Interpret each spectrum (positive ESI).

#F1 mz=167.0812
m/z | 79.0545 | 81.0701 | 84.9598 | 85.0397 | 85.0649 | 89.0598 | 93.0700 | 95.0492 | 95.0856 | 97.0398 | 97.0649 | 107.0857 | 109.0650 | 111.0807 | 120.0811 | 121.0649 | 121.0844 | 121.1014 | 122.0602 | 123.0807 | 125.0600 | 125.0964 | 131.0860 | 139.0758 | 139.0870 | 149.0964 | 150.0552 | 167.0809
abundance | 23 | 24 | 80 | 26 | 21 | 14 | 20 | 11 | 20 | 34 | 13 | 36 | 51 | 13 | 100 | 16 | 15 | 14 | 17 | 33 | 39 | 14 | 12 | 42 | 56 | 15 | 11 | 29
ann | C6H7+ | C6H9+ | - | C3H5N2O+ | C5H9O+ | - | C7H9+ | C6H7O+ | C7H11+ | C4H5N2O+ | C6H9O+ | - | C7H9O+ | C7H11O+ | - | - | - | - | C7H8NO+ | - | C7H9O2+ | - | - | - | C7H11N2O+ | - | C8H8NO2+ | C8H11N2O2+ precursor
Assignment: Tentative composition C8H11N2O2+. Elutes at 1.0 min.

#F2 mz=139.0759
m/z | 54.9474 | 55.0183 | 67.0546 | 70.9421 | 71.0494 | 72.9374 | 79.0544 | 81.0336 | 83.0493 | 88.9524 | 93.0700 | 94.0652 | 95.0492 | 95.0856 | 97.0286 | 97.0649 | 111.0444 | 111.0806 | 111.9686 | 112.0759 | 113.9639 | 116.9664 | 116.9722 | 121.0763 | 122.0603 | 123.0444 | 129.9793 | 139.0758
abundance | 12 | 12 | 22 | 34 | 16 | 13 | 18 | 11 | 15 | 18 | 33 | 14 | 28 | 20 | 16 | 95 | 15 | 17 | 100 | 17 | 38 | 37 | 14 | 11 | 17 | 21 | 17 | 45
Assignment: Losses from the precursor: C2H2O to 97.0649, CO2 to 95.0856, CH2O2 to 93.0700, C2H4O2 to 79.0544. Fragments with one fitting formula: 123.0444 C7H7O2+, 111.0806 C7H11O+, 111.0444 C6H7O2+, 97.0649 C6H9O+, 97.0286 C5H5O2+, 95.0856 C7H11+, 95.0492 C6H7O+, 94.0652 C6H8N+, 93.0700 C7H9+, 83.0493 C5H7O+, 81.0336 C5H5O+, 79.0544 C6H7+, 71.0494 C4H7O+, 67.0546 C5H7+, 55.0183 C3H3O+. Elutes at 1.0 min.

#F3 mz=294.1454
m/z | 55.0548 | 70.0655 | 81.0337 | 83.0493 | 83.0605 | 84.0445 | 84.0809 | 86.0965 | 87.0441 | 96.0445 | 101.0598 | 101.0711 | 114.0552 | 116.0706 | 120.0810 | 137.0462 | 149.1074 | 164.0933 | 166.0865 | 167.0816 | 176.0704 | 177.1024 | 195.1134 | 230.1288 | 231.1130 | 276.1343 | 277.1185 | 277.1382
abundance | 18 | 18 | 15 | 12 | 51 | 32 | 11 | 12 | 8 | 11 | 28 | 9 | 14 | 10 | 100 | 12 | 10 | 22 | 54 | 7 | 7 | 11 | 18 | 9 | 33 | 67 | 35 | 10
ann | C4H7+ | C4H8N+ | C5H5O+ | C5H7O+ | C4H7N2+ | C4H6NO+ | C5H10N+ | C5H12N+ | C4H7O2+ | C5H6NO+ | C5H9O2+ | C4H9N2O+ | C5H8NO2+ | C5H10NO2+ | C8H10N+ | - | C9H13N2+ | - | C9H12NO2+ | C8H11N2O2+ | C10H10NO2+ | C10H13N2O+ | C10H15N2O2+ | C13H16N3O+ | C13H15N2O2+ | C14H18N3O3+ | C14H17N2O4+ | -
Assignment: [M+H]+ of C14H19N3O4; a weak lead is Gln-Phe, NC(=O)CCC(N)C(=O)NC(Cc1ccccc1)C(=O)O or something close to it. Elutes at 1.0 min.
Structure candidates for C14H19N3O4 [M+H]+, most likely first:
  Gln-Phe, NC(=O)CCC(N)C(=O)NC(Cc1ccccc1)C(=O)O 68%
  not listed 32%

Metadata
Organism or sample type: Homo sapiens
Mass spectrometer: Q Exactive
Study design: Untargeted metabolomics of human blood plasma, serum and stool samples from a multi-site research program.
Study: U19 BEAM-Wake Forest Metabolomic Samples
